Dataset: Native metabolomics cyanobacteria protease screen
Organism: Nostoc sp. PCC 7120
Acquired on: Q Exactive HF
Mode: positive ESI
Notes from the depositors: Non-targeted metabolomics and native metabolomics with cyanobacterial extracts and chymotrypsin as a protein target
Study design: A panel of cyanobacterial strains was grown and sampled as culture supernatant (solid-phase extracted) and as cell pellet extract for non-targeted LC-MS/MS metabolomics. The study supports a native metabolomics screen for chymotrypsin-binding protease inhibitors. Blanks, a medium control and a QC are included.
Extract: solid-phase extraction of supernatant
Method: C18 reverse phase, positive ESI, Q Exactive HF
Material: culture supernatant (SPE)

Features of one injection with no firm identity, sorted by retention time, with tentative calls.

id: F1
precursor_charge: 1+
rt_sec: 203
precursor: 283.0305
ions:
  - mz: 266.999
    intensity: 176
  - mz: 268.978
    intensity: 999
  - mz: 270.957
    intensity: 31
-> Likely inorganic or metal-containing ion. Estimated probability 0.80.

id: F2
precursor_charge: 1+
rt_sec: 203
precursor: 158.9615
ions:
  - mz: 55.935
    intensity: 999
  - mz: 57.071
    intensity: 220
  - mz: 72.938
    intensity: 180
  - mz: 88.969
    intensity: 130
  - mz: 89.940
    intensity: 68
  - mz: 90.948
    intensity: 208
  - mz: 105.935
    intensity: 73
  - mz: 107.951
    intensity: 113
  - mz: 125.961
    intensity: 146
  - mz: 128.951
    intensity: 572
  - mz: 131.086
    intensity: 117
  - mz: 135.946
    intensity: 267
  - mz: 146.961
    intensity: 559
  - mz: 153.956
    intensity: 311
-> Likely inorganic or metal-containing ion. Estimated probability 0.80.

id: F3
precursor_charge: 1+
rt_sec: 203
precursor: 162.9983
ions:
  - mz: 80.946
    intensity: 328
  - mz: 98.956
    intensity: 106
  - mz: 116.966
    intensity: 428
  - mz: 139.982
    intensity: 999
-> Likely inorganic or metal-containing ion. Estimated probability 0.80.

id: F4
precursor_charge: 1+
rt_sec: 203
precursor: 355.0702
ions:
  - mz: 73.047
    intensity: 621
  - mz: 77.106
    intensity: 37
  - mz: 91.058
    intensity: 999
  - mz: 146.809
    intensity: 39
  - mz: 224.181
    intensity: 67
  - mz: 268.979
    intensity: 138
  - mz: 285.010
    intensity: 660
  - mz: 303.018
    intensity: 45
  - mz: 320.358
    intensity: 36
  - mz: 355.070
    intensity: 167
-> Likely siloxane background ion. Estimated probability 0.95.

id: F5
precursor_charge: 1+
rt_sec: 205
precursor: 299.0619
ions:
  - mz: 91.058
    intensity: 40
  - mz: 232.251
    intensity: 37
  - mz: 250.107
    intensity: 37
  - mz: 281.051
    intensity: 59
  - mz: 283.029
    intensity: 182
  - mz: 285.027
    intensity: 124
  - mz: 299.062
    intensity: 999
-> Likely metal adduct ion. Estimated probability 0.52.

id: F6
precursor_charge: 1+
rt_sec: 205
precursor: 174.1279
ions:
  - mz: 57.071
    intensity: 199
    ion: "C4H9+"
  - mz: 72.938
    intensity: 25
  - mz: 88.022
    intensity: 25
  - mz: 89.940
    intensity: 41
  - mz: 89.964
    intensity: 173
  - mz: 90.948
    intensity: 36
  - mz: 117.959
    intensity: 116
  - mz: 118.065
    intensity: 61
    ion: "C8H8N+"
  - mz: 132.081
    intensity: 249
    ion: "C9H10N+"
  - mz: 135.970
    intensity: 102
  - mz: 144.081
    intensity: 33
    ion: "C10H10N+"
  - mz: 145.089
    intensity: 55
    ion: "C10H11N+•"
  - mz: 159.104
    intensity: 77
    ion: "C11H13N+•"
  - mz: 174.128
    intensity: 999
    ion: "C12H16N+ (precursor)"
-> Tentatively 2,2,4-Trimethyl-1,2-dihydroquinoline, CC1=CC(C)(C)Nc2ccccc21 (C12H15N, [M+H]+). Estimated probability 0.64.
Ranked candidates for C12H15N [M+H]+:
- 2,2,4-Trimethyl-1,2-dihydroquinoline, CC1=CC(C)(C)Nc2ccccc21: 0.64
- 3-tert-butyl-1H-indole, CC(C)(C)c1c[nH]c2ccccc12: 0.06
- 2-tert-butyl-3H-indole, CC(C)(C)C1=Nc2ccccc2C1: 0.04
- something else: 0.26

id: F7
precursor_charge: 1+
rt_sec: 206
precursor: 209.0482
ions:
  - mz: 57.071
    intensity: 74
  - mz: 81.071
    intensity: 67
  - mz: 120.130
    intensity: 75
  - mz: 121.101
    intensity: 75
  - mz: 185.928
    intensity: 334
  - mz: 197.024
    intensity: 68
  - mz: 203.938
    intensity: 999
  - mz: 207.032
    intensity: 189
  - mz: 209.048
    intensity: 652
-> Likely inorganic or metal-containing ion. Estimated probability 0.80.

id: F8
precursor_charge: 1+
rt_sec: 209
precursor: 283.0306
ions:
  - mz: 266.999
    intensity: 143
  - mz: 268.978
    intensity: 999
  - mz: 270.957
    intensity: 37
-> Likely inorganic or metal-containing ion. Estimated probability 0.80.

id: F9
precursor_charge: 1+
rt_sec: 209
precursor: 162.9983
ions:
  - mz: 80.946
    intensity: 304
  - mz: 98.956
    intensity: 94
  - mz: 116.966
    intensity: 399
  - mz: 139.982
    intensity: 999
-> Likely inorganic or metal-containing ion. Estimated probability 0.80.

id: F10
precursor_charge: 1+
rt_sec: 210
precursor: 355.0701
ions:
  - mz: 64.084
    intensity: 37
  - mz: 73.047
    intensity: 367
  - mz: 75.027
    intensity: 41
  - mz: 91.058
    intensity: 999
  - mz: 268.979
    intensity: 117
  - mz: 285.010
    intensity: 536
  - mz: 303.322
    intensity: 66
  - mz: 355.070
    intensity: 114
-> Likely siloxane background ion. Estimated probability 0.95.

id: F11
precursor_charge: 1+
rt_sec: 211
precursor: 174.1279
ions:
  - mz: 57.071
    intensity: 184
    ion: "C4H9+"
  - mz: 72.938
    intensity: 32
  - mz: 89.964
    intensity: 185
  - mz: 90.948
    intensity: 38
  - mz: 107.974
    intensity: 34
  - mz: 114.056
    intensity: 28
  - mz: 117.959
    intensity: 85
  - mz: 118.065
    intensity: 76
    ion: "C8H8N+"
  - mz: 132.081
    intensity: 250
    ion: "C9H10N+"
  - mz: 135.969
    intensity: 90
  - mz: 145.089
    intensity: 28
    ion: "C10H11N+•"
  - mz: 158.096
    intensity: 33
    ion: "C11H12N+"
  - mz: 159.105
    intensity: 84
    ion: "C11H13N+•"
  - mz: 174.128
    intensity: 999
    ion: "C12H16N+ (precursor)"
-> Tentatively 2,2,4-Trimethyl-1,2-dihydroquinoline, CC1=CC(C)(C)Nc2ccccc21 (C12H15N, [M+H]+). Estimated probability 0.65.
Ranked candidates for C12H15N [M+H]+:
- 2,2,4-Trimethyl-1,2-dihydroquinoline, CC1=CC(C)(C)Nc2ccccc21: 0.65
- 3-tert-butyl-1H-indole, CC(C)(C)c1c[nH]c2ccccc12: 0.06
- 2-tert-butyl-3H-indole, CC(C)(C)C1=Nc2ccccc2C1: 0.04
- something else: 0.25

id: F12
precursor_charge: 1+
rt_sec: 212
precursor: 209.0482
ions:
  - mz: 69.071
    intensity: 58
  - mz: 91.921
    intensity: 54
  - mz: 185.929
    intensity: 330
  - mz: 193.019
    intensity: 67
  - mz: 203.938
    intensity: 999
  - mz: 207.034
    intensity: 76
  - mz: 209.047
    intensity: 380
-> Likely inorganic or metal-containing ion. Estimated probability 0.80.

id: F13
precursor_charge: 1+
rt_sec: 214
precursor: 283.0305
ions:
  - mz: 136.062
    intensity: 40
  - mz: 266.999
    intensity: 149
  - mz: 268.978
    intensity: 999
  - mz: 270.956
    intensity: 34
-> Likely inorganic or metal-containing ion. Estimated probability 0.80.

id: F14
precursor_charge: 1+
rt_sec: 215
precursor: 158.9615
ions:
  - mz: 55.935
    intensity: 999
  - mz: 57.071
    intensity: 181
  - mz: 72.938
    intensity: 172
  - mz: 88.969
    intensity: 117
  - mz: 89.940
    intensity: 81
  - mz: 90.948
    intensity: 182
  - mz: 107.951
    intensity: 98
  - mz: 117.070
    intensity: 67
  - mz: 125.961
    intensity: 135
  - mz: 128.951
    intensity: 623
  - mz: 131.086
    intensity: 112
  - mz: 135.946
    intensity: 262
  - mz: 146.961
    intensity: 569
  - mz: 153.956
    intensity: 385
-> Likely inorganic or metal-containing ion. Estimated probability 0.80.

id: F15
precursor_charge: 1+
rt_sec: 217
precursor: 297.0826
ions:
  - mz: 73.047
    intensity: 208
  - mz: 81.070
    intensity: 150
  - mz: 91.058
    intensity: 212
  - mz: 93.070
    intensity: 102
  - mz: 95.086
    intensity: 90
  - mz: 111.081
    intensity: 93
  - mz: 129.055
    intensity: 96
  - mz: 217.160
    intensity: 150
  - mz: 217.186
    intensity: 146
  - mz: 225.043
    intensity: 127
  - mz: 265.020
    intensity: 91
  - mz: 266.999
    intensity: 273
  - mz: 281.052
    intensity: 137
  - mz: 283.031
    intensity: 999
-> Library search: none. No confident formula. By mass alone: 129.055 C6H9O3+, 95.086 C7H11+, 93.070 C7H9+, 81.070 C6H9+.

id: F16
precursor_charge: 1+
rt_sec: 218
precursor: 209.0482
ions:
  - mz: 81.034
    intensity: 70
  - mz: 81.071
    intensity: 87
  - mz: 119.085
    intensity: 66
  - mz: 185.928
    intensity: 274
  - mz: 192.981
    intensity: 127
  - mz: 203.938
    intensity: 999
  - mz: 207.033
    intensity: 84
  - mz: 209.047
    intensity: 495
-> Likely inorganic or metal-containing ion. Estimated probability 0.80.

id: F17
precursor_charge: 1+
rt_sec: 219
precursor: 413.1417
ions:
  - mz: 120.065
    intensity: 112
    ion: "C4H10NO3+ from *NC(C(=O)O)C(C)O"
  - mz: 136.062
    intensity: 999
    ion: "C5H6N5+ protonated adenine"
  - mz: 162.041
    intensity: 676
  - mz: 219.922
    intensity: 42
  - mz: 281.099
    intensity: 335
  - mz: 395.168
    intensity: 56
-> [M+H]+ of C15H20N6O8, probably N6-Threonylcarbamoyladenosine, CC(O)C(NC(=O)Nc1ncnc2c1ncn2C1OC(CO)C(O)C1O)C(=O)O. Class: Purine nucleosides. Estimated probability 0.75.
Ranked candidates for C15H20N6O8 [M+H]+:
- N6-Threonylcarbamoyladenosine, CC(O)C(NC(=O)Nc1ncnc2c1ncn2C1OC(CO)C(O)C1O)C(=O)O: 0.75
- something else: 0.25

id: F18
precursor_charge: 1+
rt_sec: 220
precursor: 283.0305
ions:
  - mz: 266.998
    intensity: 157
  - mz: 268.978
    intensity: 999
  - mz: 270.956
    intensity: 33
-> Likely inorganic or metal-containing ion. Estimated probability 0.80.

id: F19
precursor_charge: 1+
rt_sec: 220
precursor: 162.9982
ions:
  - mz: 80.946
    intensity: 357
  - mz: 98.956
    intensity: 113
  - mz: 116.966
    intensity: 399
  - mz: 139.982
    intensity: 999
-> Likely inorganic or metal-containing ion. Estimated probability 0.80.

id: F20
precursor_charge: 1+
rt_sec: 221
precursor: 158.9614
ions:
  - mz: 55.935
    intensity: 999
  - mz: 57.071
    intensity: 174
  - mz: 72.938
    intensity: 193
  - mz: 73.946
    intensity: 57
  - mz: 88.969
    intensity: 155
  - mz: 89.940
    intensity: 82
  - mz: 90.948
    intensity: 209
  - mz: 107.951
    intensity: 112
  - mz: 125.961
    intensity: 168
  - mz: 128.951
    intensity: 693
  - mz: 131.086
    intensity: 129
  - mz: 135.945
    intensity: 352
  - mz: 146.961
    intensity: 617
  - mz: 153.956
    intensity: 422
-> Likely inorganic or metal-containing ion. Estimated probability 0.80.

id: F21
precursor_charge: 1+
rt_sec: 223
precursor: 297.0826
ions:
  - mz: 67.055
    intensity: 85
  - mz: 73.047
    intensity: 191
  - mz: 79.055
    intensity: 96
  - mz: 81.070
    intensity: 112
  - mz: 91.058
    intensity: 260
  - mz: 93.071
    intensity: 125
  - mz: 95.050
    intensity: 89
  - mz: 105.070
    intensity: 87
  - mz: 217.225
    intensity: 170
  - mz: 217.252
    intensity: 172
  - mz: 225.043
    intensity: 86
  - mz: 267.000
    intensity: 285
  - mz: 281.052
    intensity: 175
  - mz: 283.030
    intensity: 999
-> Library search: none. No confident formula. By mass alone: 95.050 C6H7O+, 81.070 C6H9+, 79.055 C6H7+, 67.055 C5H7+.

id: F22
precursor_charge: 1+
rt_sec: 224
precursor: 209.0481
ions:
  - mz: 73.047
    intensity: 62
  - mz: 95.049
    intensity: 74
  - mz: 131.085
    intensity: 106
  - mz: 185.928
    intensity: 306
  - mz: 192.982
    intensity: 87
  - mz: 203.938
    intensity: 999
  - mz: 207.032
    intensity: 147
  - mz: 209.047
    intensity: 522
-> Likely inorganic or metal-containing ion. Estimated probability 0.80.

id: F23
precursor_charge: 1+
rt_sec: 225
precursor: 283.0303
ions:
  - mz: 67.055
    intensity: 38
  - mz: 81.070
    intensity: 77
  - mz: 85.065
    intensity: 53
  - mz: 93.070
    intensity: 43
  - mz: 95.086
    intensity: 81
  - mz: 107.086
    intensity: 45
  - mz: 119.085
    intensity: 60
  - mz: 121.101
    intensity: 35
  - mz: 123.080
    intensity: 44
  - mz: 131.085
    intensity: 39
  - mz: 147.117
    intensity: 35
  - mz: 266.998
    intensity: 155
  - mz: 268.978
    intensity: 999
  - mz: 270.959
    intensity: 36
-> Likely inorganic or metal-containing ion. This scan alone may not settle the call. Estimated probability 0.78.

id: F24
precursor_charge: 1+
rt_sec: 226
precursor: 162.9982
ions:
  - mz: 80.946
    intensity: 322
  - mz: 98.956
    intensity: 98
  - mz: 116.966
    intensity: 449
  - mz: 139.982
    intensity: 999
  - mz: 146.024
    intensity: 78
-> Likely inorganic or metal-containing ion. Estimated probability 0.80.

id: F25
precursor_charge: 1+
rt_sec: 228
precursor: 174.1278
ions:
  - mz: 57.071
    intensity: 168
    ion: "C4H9+"
  - mz: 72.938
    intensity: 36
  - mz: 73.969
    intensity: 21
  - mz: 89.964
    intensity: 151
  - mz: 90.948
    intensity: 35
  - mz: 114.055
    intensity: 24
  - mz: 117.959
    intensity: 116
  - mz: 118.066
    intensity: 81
    ion: "C8H8N+"
  - mz: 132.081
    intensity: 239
    ion: "C9H10N+"
  - mz: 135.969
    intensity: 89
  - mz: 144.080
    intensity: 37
    ion: "C10H10N+"
  - mz: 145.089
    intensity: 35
    ion: "C10H11N+•"
  - mz: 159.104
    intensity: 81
    ion: "C11H13N+•"
  - mz: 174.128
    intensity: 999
    ion: "C12H16N+ (precursor)"
-> Tentatively 2,2,4-Trimethyl-1,2-dihydroquinoline, CC1=CC(C)(C)Nc2ccccc21 (C12H15N, [M+H]+). Estimated probability 0.65.
Ranked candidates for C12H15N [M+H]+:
- 2,2,4-Trimethyl-1,2-dihydroquinoline, CC1=CC(C)(C)Nc2ccccc21: 0.65
- 3-tert-butyl-1H-indole, CC(C)(C)c1c[nH]c2ccccc12: 0.06
- 2-tert-butyl-3H-indole, CC(C)(C)C1=Nc2ccccc2C1: 0.04
- something else: 0.25

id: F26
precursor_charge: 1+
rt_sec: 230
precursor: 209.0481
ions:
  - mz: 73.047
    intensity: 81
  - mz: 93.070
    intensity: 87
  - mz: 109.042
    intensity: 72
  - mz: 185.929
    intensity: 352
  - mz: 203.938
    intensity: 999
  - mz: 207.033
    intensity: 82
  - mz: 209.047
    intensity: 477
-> Likely inorganic or metal-containing ion. Estimated probability 0.80.

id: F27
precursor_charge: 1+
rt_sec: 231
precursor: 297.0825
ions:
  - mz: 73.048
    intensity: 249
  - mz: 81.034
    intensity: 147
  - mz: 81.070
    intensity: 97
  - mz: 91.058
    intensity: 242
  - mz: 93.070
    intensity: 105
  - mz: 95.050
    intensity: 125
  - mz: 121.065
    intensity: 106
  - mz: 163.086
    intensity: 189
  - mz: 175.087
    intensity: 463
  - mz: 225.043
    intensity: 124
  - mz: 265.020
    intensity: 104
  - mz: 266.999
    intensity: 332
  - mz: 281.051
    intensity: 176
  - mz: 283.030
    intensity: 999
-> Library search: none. No confident formula. By mass alone: 95.050 C6H7O+, 93.070 C7H9+, 81.070 C6H9+, 81.034 C5H5O+.

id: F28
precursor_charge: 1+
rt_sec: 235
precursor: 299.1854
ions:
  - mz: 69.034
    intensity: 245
    ion: "C4H5O+"
  - mz: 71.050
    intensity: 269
    ion: "C4H7O+"
  - mz: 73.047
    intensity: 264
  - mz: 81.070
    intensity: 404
    ion: "C6H9+"
  - mz: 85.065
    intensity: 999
    ion: "C5H9O+"
  - mz: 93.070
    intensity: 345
    ion: "C7H9+"
  - mz: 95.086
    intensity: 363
    ion: "C7H11+"
  - mz: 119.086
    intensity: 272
    ion: "C9H11+"
  - mz: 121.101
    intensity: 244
    ion: "C9H13+"
  - mz: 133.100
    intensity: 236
    ion: "C10H13+"
  - mz: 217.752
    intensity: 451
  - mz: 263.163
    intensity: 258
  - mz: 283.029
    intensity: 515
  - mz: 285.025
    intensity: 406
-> Tentatively Artemether, COC1OC2OC3(C)CCC4C(C)CCC(C1C)C24OO3 or a related isomer (C16H26O5, [M+H]+). Estimated probability 0.57.
Ranked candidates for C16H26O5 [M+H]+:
- Artemether, COC1OC2OC3(C)CCC4C(C)CCC(C1C)C24OO3: 0.33
- CCCC(O)CC1CC2OC2C=CC(O)C(C)(C)C(=O)O1: 0.07
- COC1OC(OC(C)=O)C23OCCC2C(C)CCC3C1C: 0.05
- something else: 0.55

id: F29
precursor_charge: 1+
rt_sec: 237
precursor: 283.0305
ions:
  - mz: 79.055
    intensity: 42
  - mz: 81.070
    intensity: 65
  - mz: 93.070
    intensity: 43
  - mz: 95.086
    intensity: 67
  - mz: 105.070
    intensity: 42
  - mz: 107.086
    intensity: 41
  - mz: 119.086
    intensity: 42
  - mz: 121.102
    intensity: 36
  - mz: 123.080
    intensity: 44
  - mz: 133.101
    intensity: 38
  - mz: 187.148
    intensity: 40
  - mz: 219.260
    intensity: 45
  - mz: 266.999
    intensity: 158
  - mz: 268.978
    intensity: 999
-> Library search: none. No confident formula. By mass alone: 81.070 C6H9+.
